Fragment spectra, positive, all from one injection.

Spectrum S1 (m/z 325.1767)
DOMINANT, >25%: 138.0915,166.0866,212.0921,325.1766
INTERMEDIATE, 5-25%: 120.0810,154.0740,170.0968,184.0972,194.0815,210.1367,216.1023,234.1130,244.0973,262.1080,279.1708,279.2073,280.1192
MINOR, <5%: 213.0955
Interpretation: Best ion formula, uncertain: C16H25N2O5+. Retention time: 198 s.
Peaks:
138.0915 C8H12NO+ (loss of C8H13NO4)
154.0740 C7H10N2O2+•
166.0866 C9H12NO2+ (loss of C7H13NO3)
170.0968 C12H12N+ (loss of C4H13NO5)
184.0972 C9H14NO3+ (loss of C7H11NO2)
194.0815 C10H12NO3+ (loss of C6H13NO2)
210.1367 C11H18N2O2+•
212.0921 C10H14NO4+ (loss of C6H11NO)
216.1023 C13H14NO2+ (loss of C3H11NO3)
234.1130 C13H16NO3+ (loss of C3H9NO2)
244.0973 C14H14NO3+ (loss of C2H11NO2)
262.1080 C14H16NO4+ (loss of C2H9NO)
279.1708 C15H23N2O3+ (loss of CH2O2)
280.1192 C14H18NO5+ (loss of C2H7N)
325.1766 precursor

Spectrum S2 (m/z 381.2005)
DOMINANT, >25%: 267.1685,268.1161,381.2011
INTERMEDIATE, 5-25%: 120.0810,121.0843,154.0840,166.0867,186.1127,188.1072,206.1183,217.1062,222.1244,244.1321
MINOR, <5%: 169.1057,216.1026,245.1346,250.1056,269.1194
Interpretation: Ion C17H30N2NaO6+, likely [M+Na]+ of C17H30N2O6; structure open. This ion alone may not settle the call. Retention time: 219 s.
Peaks:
154.0840 C6H13NNaO2+
166.0867 C9H12NO2+
186.1127 C9H16NO3+ (loss of C8H14NNaO3)
188.1072 C12H14NO+ (loss of C5H16NNaO5)
206.1183 C12H16NO2+ (loss of C5H14NNaO4)
250.1056 C11H17NNaO4+ (loss of C6H13NO2)
267.1685 C12H24N2NaO3+ (loss of C5H6O3)
268.1161 C11H19NNaO5+ (loss of C6H11NO)
381.2011 precursor

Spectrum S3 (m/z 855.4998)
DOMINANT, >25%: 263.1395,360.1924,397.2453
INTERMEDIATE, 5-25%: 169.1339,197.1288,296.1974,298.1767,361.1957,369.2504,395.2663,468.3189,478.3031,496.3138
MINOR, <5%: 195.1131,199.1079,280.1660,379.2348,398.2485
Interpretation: Tentatively CC(C)C(NC(=O)C(NC(=O)C1CCCN1C(=O)C(N)C(C)O)C(C)C)C(=O)NC(C(=O)N1CCCC1C(=O)N1CCCC1C(=O)NC(Cc1ccccc1)C(=O)O)C(C)C or a related isomer (C43H66N8O10, [M+H]+). Retention time: 226 s.
Possible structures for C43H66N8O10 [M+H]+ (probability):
CC(C)C(NC(=O)C(NC(=O)C1CCCN1C(=O)C(N)C(C)O)C(C)C)C(=O)NC(C(=O)N1CCCC1C(=O)N1CCCC1C(=O)NC(Cc1ccccc1)C(=O)O)C(C)C, p=0.63
not listed, p=0.37
Peaks:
169.1339 C9H17N2O+
197.1288 C10H17N2O2+
263.1395 C14H19N2O3+
280.1660 C14H22N3O3+
296.1974 C15H26N3O3+

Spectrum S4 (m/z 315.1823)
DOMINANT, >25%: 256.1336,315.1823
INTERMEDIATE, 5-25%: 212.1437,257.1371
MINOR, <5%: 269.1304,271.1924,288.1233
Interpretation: Tentative formulas, best first: C17H23N4O2+ (score 0.85, explains 68%). Top candidate: [M+H]+ of C17H22N4O2. If C17H23N4O2+: fragment formulas: 256.1336 C16H18NO2+, 212.1437 C15H18N+. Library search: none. Retention time: 230 s.

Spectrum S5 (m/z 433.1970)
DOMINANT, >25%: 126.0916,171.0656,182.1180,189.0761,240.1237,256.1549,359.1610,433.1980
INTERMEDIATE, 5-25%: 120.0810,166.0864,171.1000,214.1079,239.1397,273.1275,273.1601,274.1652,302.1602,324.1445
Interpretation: Best ion formula, uncertain: C22H29N2O7+. A better scan would help confirm this. Retention time: 212 s.
Peaks:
126.0916 C7H12NO+
166.0864 C9H12NO2+
171.0656 C8H11O4+
182.1180 C10H16NO2+
189.0761 C8H13O5+
214.1079 C10H16NO4+
239.1397 C12H19N2O3+ (loss of C10H10O4)
240.1237 C12H18NO4+ (loss of C10H11NO3)
256.1549 C13H22NO4+ (loss of C9H7NO3)
273.1275 C20H17O+ (loss of C2H12N2O6)
273.1601 C16H21N2O2+ (loss of C6H8O5)
274.1652 C13H24NO5+ (loss of C9H5NO2)
302.1602 C14H24NO6+ (loss of C8H5NO)
324.1445 C16H22NO6+ (loss of C6H7NO)
359.1610 C19H23N2O5+ (loss of C3H6O2)
433.1980 precursor

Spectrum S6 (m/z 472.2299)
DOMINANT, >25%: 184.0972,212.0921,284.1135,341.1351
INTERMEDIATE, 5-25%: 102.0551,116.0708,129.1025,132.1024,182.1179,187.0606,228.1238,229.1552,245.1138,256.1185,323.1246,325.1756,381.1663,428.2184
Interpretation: Ion C21H34N3O9+, likely [M+H]+ of C21H33N3O9; structure open. A better scan would help confirm this. Retention time: 193 s.
Peaks:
102.0551 C4H8NO2+
116.0708 C5H10NO2+
129.1025 C6H13N2O+
132.1024 C6H14NO2+
182.1179 C10H16NO2+
184.0972 C9H14NO3+
187.0606 C8H11O5+
212.0921 C10H14NO4+
228.1238 C11H18NO4+
229.1552 C11H21N2O3+
245.1138 C10H17N2O5+
256.1185 C12H18NO5+
284.1135 C13H18NO6+ (loss of C8H16N2O3)
323.1246 C15H19N2O6+ (loss of C6H15NO3)
325.1756 C16H25N2O5+ (loss of C5H9NO4)
341.1351 C15H21N2O7+ (loss of C6H13NO2)
381.1663 C18H25N2O7+ (loss of C3H9NO2)

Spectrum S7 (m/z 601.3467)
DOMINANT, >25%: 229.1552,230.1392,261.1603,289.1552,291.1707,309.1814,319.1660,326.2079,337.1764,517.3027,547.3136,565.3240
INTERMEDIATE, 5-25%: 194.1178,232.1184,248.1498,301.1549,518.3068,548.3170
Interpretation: Ion C28H49N4O10+, likely [M+H]+ of C28H48N4O10; structure open. Retention time: 197 s.
Peaks:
194.1178 C11H16NO2+
229.1552 C11H21N2O3+
230.1392 C11H20NO4+
232.1184 C10H18NO5+
248.1498 C11H22NO5+
261.1603 C15H21N2O2+
289.1552 C16H21N2O3+
291.1707 C16H23N2O3+
301.1549 C17H21N2O3+
309.1814 C16H25N2O4+
319.1660 C17H23N2O4+
326.2079 C16H28N3O4+
337.1764 C17H25N2O5+
547.3136 C28H43N4O7+ (loss of 3 H2O)
565.3240 C28H45N4O8+ (loss of 2 H2O)

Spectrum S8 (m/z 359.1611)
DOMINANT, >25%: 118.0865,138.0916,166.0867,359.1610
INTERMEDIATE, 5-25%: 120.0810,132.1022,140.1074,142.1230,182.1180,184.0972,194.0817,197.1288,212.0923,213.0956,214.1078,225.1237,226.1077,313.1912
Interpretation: Best ion formula, uncertain: C19H23N2O5+. Retention time: 202 s.
Peaks:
118.0865 C5H12NO2+
132.1022 C6H14NO2+
138.0916 C8H12NO+
140.1074 C8H14NO+
142.1230 C8H16NO+
166.0867 C9H12NO2+ (loss of C10H11NO3)
182.1180 C10H16NO2+ (loss of C9H7NO3)
184.0972 C9H14NO3+ (loss of C10H9NO2)
194.0817 C10H12NO3+ (loss of C9H11NO2)
197.1288 C10H17N2O2+ (loss of C9H6O3)
212.0923 C10H14NO4+ (loss of C9H9NO)
214.1078 C10H16NO4+ (loss of C9H7NO)
225.1237 C11H17N2O3+ (loss of C8H6O2)
226.1077 C11H16NO4+ (loss of C8H7NO)
359.1610 precursor

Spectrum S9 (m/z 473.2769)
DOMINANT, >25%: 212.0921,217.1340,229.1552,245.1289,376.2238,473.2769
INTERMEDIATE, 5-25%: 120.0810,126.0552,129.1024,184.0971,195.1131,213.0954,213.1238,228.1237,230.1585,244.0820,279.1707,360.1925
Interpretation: Ion C25H37N4O5+, likely [M+H]+ of C25H36N4O5; structure open. A better scan would help confirm this. Retention time: 201 s.
Possible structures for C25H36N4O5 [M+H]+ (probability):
CCC(C)C(NC(=O)C1CCCN1C(=O)C(Cc1ccccc1)NC(=O)C1CCCN1)C(=O)O (in silico), p=0.14
not listed, p=0.86
Peaks:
126.0552 C6H8NO2+
129.1024 C6H13N2O+
184.0971 C9H14NO3+
195.1131 C10H15N2O2+
212.0921 C10H14NO4+
213.1238 C10H17N2O3+
217.1340 C13H17N2O+
228.1237 C11H18NO4+
229.1552 C11H21N2O3+
245.1289 C14H17N2O2+
279.1707 C15H23N2O3+ (loss of C10H14N2O2)
360.1925 C19H26N3O4+ (loss of C6H11NO)
376.2238 C20H30N3O4+ (loss of C5H7NO)
473.2769 precursor

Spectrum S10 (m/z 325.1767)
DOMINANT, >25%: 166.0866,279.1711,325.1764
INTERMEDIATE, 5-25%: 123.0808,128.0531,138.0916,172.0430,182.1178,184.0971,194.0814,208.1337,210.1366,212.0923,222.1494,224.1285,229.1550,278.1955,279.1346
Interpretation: Best ion formula, uncertain: C16H25N2O5+. A better scan would help confirm this. Retention time: 228 s.
Peaks:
123.0808 C8H11O+
138.0916 C8H12NO+ (loss of C8H13NO4)
166.0866 C9H12NO2+ (loss of C7H13NO3)
182.1178 C10H16NO2+ (loss of C6H9NO3)
184.0971 C9H14NO3+ (loss of C7H11NO2)
194.0814 C10H12NO3+ (loss of C6H13NO2)
208.1337 C12H18NO2+ (loss of C4H7NO3)
210.1366 C11H18N2O2+•
212.0923 C10H14NO4+ (loss of C6H11NO)
222.1494 C13H20NO2+ (loss of C3H5NO3)
224.1285 C12H18NO3+ (loss of C4H7NO2)
229.1550 C11H21N2O3+ (loss of C5H4O2)
279.1346 C14H19N2O4+ (loss of C2H6O)
279.1711 C15H23N2O3+ (loss of CH2O2)
325.1764 precursor

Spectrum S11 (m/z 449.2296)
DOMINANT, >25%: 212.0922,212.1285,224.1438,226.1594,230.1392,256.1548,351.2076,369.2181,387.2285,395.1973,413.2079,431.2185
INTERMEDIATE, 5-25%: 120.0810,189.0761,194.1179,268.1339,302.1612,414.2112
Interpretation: Neutral losses: H2O to 431.2185, 2 H2O to 413.2079, 3 H2O to 395.1973. Tentative formulas, best first: C23H33N2O7+ (score 0.38, explains 97%). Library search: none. Retention time: 217 s.

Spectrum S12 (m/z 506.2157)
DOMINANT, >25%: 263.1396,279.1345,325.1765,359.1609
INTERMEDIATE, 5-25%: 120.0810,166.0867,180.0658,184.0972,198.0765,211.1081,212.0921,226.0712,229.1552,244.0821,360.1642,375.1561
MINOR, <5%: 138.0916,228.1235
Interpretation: Best ion formula, uncertain: C24H32N3O9+. Retention time: 204 s.
Peaks:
138.0916 C8H12NO+
166.0867 C9H12NO2+
180.0658 C9H10NO3+
184.0972 C9H14NO3+
198.0765 C9H12NO4+
211.1081 C10H15N2O3+
212.0921 C10H14NO4+
226.0712 C10H12NO5+
229.1552 C11H21N2O3+
244.0821 C10H14NO6+
263.1396 C14H19N2O3+
279.1345 C14H19N2O4+
325.1765 C16H25N2O5+ (loss of C8H7NO4)
359.1609 C19H23N2O5+ (loss of C5H9NO4)
375.1561 C19H23N2O6+ (loss of C5H9NO3)

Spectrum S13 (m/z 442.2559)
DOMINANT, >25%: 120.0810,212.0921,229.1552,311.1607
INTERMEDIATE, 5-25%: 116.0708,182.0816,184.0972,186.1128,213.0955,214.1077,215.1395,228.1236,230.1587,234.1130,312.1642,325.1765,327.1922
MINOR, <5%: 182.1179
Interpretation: Ion C21H36N3O7+, likely [M+H]+ of C21H35N3O7; structure open. Retention time: 211 s.
Peaks:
116.0708 C5H10NO2+
182.0816 C9H12NO3+
182.1179 C10H16NO2+
184.0972 C9H14NO3+
186.1128 C9H16NO3+
212.0921 C10H14NO4+
214.1077 C10H16NO4+
215.1395 C10H19N2O3+
228.1236 C11H18NO4+
229.1552 C11H21N2O3+
234.1130 C13H16NO3+
311.1607 C15H23N2O5+ (loss of C6H13NO2)
325.1765 C16H25N2O5+ (loss of C5H11NO2)
327.1922 C16H27N2O5+ (loss of C5H9NO2)

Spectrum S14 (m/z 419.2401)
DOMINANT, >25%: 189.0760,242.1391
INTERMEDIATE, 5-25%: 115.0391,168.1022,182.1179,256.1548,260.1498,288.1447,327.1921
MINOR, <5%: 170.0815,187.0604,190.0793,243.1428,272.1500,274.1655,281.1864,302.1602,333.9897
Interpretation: Best ion formula, uncertain: C19H35N2O8+. Retention time: 197 s.
Peaks:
115.0391 C5H7O3+
168.1022 C9H14NO2+
182.1179 C10H16NO2+
187.0604 C8H11O5+
189.0760 C8H13O5+
242.1391 C12H20NO4+ (loss of C7H15NO4)
256.1548 C13H22NO4+ (loss of C6H13NO4)
260.1498 C12H22NO5+ (loss of C7H13NO3)
272.1500 C13H22NO5+ (loss of C6H13NO3)
281.1864 C15H25N2O3+ (loss of C4H10O5)
288.1447 C13H22NO6+ (loss of C6H13NO2)
327.1921 C16H27N2O5+ (loss of C3H8O3)

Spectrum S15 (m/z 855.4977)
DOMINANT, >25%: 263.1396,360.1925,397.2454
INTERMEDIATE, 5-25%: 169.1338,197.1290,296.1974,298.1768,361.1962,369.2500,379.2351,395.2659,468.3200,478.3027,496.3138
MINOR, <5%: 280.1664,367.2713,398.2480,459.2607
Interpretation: Tentatively CC(C)C(NC(=O)C(NC(=O)C1CCCN1C(=O)C(N)C(C)O)C(C)C)C(=O)NC(C(=O)N1CCCC1C(=O)N1CCCC1C(=O)NC(Cc1ccccc1)C(=O)O)C(C)C or a related isomer (C43H66N8O10, [M+H]+). Likely class: Polypeptides. Retention time: 232 s.
Possible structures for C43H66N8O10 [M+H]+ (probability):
CC(C)C(NC(=O)C(NC(=O)C1CCCN1C(=O)C(N)C(C)O)C(C)C)C(=O)NC(C(=O)N1CCCC1C(=O)N1CCCC1C(=O)NC(Cc1ccccc1)C(=O)O)C(C)C, p=0.62
not listed, p=0.38
Peaks:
169.1338 C9H17N2O+
197.1290 C10H17N2O2+
263.1396 C14H19N2O3+
280.1664 C14H22N3O3+
296.1974 C15H26N3O3+

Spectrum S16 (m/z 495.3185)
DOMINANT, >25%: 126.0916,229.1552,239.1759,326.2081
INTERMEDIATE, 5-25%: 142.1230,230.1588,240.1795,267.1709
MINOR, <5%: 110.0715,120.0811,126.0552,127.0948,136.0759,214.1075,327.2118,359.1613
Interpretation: Ion C25H43N4O6+, likely [M+H]+ of C25H42N4O6; structure open. A better scan would help confirm this. Retention time: 199 s.
Peaks:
126.0552 C6H8NO2+
126.0916 C7H12NO+
142.1230 C8H16NO+
229.1552 C11H21N2O3+
239.1759 C13H23N2O2+
267.1709 C14H23N2O3+
326.2081 C16H28N3O4+ (loss of C9H15NO2)

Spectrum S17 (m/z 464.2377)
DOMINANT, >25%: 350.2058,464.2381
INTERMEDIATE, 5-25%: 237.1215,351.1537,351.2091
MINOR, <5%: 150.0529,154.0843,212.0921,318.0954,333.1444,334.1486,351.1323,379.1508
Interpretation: Ion C21H35N3NaO7+, likely [M+Na]+ of C21H35N3O7; structure open. A better scan would help confirm this. Retention time: 220 s.
Peaks:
237.1215 C10H18N2NaO3+
350.2058 C16H29N3NaO4+ (loss of C5H6O3)
351.1537 C15H24N2NaO6+ (loss of C6H11NO)
464.2381 precursor

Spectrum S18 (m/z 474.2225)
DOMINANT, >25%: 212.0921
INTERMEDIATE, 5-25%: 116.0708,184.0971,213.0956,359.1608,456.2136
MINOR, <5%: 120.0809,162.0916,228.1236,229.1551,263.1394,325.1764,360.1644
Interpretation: Fragments with one fitting formula: 116.0708 C5H10NO2+. Tentative formulas, best first: C24H32N3O7+ (score 0.17, explains 97%). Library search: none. Retention time: 223 s.

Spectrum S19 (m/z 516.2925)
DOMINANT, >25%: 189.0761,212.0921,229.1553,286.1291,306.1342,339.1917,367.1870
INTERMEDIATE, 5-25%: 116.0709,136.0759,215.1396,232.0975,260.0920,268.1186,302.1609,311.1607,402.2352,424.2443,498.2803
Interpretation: Ion C24H42N3O9+, likely [M+H]+ of C24H41N3O9; structure open. Retention time: 210 s.
Peaks:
116.0709 C5H10NO2+
136.0759 C8H10NO+
189.0761 C8H13O5+
212.0921 C10H14NO4+
215.1396 C10H19N2O3+
229.1553 C11H21N2O3+
232.0975 C13H14NO3+
260.0920 C14H14NO4+
268.1186 C13H18NO5+
286.1291 C13H20NO6+
302.1609 C14H24NO6+
311.1607 C15H23N2O5+
339.1917 C17H27N2O5+ (loss of C7H15NO4)
367.1870 C18H27N2O6+ (loss of C6H15NO3)
402.2352 C19H34N2O7+•
424.2443 C21H34N3O6+ (loss of C3H8O3)
498.2803 C24H40N3O8+ (loss of H2O)

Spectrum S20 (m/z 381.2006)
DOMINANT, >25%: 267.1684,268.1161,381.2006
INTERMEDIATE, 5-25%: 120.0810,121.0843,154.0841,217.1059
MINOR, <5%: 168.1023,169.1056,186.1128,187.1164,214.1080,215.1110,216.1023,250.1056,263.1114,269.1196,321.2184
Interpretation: Fragments with one fitting formula: 168.1023 C9H14NO2+. No formula scored well. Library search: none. Retention time: 227 s.

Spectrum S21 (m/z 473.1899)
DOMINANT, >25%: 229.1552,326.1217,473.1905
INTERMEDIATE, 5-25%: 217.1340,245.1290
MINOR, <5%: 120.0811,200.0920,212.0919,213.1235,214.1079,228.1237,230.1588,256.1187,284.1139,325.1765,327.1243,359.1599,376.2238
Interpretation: Ion C22H30N2NaO8+, likely [M+Na]+ of C22H30N2O8; structure open. This ion alone may not settle the call. Retention time: 212 s.
Peaks:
212.0919 C10H14NO4+
214.1079 C10H16NO4+
217.1340 C13H17N2O+
228.1237 C11H18NO4+
229.1552 C11H21N2O3+
245.1290 C14H17N2O2+
256.1187 C12H18NO5+
326.1217 C13H21NNaO7+ (loss of C9H9NO)
359.1599 C19H23N2O5+ (loss of C3H7NaO3)
473.1905 precursor

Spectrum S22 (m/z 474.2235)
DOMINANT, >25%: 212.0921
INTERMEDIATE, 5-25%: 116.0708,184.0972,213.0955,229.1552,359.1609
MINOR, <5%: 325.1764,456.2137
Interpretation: Tentative formulas, best first: C24H32N3O7+ (score 0.73, explains 100%). Top candidate: [M+H]+ of C24H31N3O7. If C24H32N3O7+: fragments: 456.2137 C24H30N3O6+, 359.1609 C19H23N2O5+, 229.1552 C11H21N2O3+, 212.0921 C10H14NO4+, 184.0972 C9H14NO3+, 116.0708 C5H10NO2+. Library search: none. Retention time: 228 s.

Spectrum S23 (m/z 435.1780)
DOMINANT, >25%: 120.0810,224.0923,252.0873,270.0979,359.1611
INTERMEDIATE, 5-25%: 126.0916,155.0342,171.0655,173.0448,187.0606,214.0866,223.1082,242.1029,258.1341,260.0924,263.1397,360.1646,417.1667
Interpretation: Ion C21H27N2O8+, likely [M+H]+ of C21H26N2O8; structure open. Likely class: Carboxylic acids and derivatives. Retention time: 204 s.
Peaks:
126.0916 C7H12NO+
155.0342 C7H7O4+
171.0655 C8H11O4+
173.0448 C7H9O5+
187.0606 C8H11O5+
214.0866 C13H12NO2+
223.1082 C11H15N2O3+
224.0923 C11H14NO4+
242.1029 C11H16NO5+ (loss of C10H11NO3)
252.0873 C12H14NO5+ (loss of C9H13NO3)
258.1341 C12H20NO5+ (loss of C9H7NO3)
260.0924 C14H14NO4+ (loss of C7H13NO4)
263.1397 C14H19N2O3+ (loss of C7H8O5)
270.0979 C12H16NO6+ (loss of C9H11NO2)
359.1611 C19H23N2O5+ (loss of C2H4O3)
417.1667 C21H25N2O7+ (loss of H2O)

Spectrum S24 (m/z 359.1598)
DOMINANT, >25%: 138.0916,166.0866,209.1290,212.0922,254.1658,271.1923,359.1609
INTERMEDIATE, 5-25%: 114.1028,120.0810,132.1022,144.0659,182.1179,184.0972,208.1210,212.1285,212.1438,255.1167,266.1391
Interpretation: Ion C19H23N2O5+, likely [M+H]+ of C19H22N2O5; structure open. A better scan would help confirm this. Retention time: 213 s.
Peaks:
132.1022 C6H14NO2+
138.0916 C8H12NO+
144.0659 C6H10NO3+
166.0866 C9H12NO2+ (loss of C10H11NO3)
182.1179 C10H16NO2+ (loss of C9H7NO3)
184.0972 C9H14NO3+ (loss of C10H9NO2)
208.1210 C11H16N2O2+•
209.1290 C11H17N2O2+ (loss of C8H6O3)
212.0922 C10H14NO4+ (loss of C9H9NO)
212.1285 C11H18NO3+ (loss of C8H5NO2)
212.1438 C15H18N+ (loss of C4H5NO5)
254.1658 C18H22O+•
266.1391 C14H20NO4+ (loss of C5H3NO)
359.1609 precursor

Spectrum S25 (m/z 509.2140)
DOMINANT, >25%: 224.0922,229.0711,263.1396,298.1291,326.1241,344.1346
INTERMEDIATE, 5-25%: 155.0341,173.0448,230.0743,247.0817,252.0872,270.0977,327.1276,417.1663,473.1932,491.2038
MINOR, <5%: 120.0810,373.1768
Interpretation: Best ion formula, uncertain: C25H29N6O6+. Retention time: 193 s.
Peaks:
155.0341 C7H7O4+
173.0448 C7H9O5+
224.0922 C11H14NO4+
229.0711 C10H13O6+
252.0872 C12H14NO5+
263.1396 C14H19N2O3+
270.0977 C12H16NO6+
326.1241 C16H16N5O3+ (loss of C9H13NO3)
344.1346 C16H18N5O4+ (loss of C9H11NO2)
417.1663 C22H21N6O3+ (loss of C3H8O3)
473.1932 C25H25N6O4+ (loss of 2 H2O)
491.2038 C25H27N6O5+ (loss of H2O)

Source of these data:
Organism or sample type: Bacillus sp. YR335
Mass spectrometer: Q Exactive
Material: culture supernatant
Extract: methanol-water (1:1)
Medium: R2A
Strain: Bacillus sp. YR335
Method: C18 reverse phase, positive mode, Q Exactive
Project: Populus trees 153 microbial isolates
Tags: Populus tree, Plant-microbiome
Repository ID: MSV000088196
